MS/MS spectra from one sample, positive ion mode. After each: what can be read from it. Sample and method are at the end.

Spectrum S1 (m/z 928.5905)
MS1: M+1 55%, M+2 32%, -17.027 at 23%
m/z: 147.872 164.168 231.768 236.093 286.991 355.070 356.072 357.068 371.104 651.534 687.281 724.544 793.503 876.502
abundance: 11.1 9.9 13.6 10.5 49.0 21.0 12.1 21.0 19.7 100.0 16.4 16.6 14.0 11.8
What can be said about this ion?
Best ion formula, uncertain: C49H87NO13P+. tR 6.5 min. CE 21.
Peaks:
286.991 = C9H5NO10+•
357.068 = C22H14O3P+
371.104 = C20H20O5P+
651.534 = C43H71O4+
793.503 = C44H74O10P+

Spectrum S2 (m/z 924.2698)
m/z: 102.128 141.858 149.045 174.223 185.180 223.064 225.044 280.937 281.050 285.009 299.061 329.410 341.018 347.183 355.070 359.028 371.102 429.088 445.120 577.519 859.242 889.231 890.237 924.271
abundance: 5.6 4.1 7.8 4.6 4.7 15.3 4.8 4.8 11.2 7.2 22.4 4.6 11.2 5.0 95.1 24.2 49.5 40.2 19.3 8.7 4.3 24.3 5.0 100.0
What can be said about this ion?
Neutral losses: H2O + NH3 to 889.231. No confident formula. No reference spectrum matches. tR 6.6 min. CE 21.

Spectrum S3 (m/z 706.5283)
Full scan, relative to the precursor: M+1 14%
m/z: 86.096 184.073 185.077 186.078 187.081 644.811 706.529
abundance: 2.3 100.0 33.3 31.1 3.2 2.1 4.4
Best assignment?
Tentatively the lipid PC 30:1 (C38H74NO8P, [M+H]+). The selected precursor is its M+2 isotope peak. tR 6.6 min. CE 21.

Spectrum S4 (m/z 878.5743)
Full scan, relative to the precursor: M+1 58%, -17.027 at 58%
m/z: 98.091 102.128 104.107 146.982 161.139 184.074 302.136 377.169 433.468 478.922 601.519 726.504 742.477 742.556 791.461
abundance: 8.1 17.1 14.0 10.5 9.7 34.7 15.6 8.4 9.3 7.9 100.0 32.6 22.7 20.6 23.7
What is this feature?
Best ion formula, uncertain: C45H85NO13P+. tR 6.6 min. CE 21.
Peaks:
184.074 = C5H15NO4P+
302.136 = C10H25NO7P+
601.519 = C39H69O4+
742.477 = C40H71O10P+•

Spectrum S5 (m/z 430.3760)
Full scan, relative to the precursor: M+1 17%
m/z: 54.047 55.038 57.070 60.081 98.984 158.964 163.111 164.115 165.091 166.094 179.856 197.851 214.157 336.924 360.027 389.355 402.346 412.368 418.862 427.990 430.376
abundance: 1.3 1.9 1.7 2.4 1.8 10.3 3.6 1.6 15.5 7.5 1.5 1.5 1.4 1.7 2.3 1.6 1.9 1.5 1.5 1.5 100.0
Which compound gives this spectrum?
The ion is C29H49O2+. The selected precursor is its M+1 isotope peak. tR 6.6 min. CE 21.

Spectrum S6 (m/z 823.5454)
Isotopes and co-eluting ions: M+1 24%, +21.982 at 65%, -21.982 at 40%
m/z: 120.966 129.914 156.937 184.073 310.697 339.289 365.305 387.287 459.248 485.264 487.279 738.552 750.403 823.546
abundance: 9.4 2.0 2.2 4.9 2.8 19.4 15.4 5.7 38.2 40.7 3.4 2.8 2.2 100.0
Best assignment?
Best ion formula, uncertain: C44H81NaO10P+. tR 6.6 min. CE 21.
Peaks:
184.073 = C9H12O4+•
339.289 = C21H39O3+
365.305 = C23H41O3+
387.287 = C23H40NaO3+
459.248 = C21H41NaO7P+
485.264 = C23H43NaO7P+
487.279 = C23H45NaO7P+
823.546 = C44H81NaO10P+ precursor

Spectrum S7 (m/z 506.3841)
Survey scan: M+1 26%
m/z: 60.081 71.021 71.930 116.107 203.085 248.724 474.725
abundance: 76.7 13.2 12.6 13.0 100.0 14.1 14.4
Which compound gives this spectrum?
Best ion formula, uncertain: C30H52NO5+. tR 6.6 min. CE 21.
Peaks:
60.081 = C3H10N+
116.107 = C6H14NO+
203.085 = C16H11+

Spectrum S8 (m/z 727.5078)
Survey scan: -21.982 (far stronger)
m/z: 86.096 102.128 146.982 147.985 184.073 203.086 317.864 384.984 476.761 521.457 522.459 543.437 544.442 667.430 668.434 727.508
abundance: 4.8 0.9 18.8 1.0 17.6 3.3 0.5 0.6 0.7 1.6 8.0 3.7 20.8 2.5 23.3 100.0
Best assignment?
The ion is C38H74NNaO8P+. The selected precursor is its M+1 isotope peak. tR 6.6 min. CE 21.

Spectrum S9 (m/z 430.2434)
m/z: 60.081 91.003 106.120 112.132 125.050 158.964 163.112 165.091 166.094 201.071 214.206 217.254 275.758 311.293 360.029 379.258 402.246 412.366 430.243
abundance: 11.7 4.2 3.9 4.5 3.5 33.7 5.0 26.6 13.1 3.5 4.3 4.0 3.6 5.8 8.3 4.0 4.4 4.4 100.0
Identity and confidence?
Best ion formula, uncertain: C21H36NO8+. This spectrum alone may not be enough to confirm it. The spectrum may be mixed. tR 6.6 min. CE 21.

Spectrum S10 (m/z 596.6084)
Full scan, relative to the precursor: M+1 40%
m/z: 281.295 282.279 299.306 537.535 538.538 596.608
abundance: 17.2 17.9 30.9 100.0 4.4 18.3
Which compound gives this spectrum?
Neutral losses: C3H9N to 537.535. Candidate ion formulas, none certain: C37H78N3O2+ (score 0.54, explains 79%). Assuming C37H78N3O2+: peaks explained: 537.535 C34H69N2O2+, 299.306 C18H39N2O+, 282.279 C18H36NO+, 281.295 C18H37N2+. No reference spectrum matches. tR 6.7 min. CE 21.

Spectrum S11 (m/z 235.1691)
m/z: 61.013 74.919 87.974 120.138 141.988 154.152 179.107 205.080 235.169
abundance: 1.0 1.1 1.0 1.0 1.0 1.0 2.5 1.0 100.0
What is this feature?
Likely formula C15H22O2 ([M+H]+, ion C15H23O2+). tR 6.7 min. CE 21.

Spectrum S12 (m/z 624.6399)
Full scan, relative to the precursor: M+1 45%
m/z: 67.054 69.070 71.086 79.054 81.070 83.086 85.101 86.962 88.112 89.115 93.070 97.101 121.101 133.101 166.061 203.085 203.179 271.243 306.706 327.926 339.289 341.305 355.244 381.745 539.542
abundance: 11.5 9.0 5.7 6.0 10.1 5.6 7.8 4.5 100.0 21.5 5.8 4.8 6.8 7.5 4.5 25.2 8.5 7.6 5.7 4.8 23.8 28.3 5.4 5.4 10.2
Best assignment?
Candidate ion formulas, none certain: C39H82N3O2+ (score 0.11, explains 71%). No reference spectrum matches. tR 6.7 min. CE 21.

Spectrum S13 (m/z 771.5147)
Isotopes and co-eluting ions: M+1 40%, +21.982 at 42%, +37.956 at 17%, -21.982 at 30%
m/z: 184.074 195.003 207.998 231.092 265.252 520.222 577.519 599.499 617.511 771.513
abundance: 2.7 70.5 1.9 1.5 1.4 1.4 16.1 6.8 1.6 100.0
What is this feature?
Likely formula C40H77O10P ([M+Na]+, ion C40H77NaO10P+). tR 6.7 min. CE 21.
Peaks:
195.003 = C3H9NaO6P+
577.519 = C37H69O4+
599.499 = C37H68NaO4+
771.513 = C40H77NaO10P+ precursor

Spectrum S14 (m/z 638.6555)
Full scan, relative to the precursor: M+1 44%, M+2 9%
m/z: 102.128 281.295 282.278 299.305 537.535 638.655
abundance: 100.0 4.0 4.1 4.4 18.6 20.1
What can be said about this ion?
Candidate ion formulas, none certain: C40H84N3O2+ (score 0.58, explains 100%). Assuming C40H84N3O2+: assigned ions: 537.535 C34H69N2O2+, 299.305 C18H39N2O+, 282.278 C18H36NO+, 281.295 C18H37N2+, 102.128 C6H16N+. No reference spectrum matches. tR 6.7 min. CE 21.

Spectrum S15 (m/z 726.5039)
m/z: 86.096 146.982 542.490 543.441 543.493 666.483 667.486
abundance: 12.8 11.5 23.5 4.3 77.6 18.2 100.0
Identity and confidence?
Best ion formula, uncertain: C38H74NNaO8P+. Likely class: Glycerophospholipids. The spectrum may be mixed. tR 6.8 min. CE 21.
Peaks:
86.096 = C5H12N+
146.982 = C2H5NaO4P+
542.490 = C34H65NNaO2+
543.441 = C35H59O4+
666.483 = C36H70NNaO6P+ (loss of C2H4O2)

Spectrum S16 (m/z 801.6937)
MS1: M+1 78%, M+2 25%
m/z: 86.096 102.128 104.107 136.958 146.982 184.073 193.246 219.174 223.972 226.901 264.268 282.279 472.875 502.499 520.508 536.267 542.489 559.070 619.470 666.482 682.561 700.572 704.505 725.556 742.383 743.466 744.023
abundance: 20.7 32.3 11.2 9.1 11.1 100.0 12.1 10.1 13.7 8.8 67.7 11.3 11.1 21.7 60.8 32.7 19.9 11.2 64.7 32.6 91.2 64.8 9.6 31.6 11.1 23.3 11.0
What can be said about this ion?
No confident formula. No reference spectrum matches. tR 6.8 min. CE 21.

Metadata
Sample origin: Homo sapiens; human cytomegalovirus
Acquired on: Thermo Orbitrap Exploris 240
Sample metadata: dose: 100 ug/mL; strain: primary human foreskin fibroblasts (HFF); method: positive mode, reversed phase C18; treatment: HCMV infection with phosphonoacetic acid; time: 72 hours post infection; material: cultured primary fibroblast cells
Data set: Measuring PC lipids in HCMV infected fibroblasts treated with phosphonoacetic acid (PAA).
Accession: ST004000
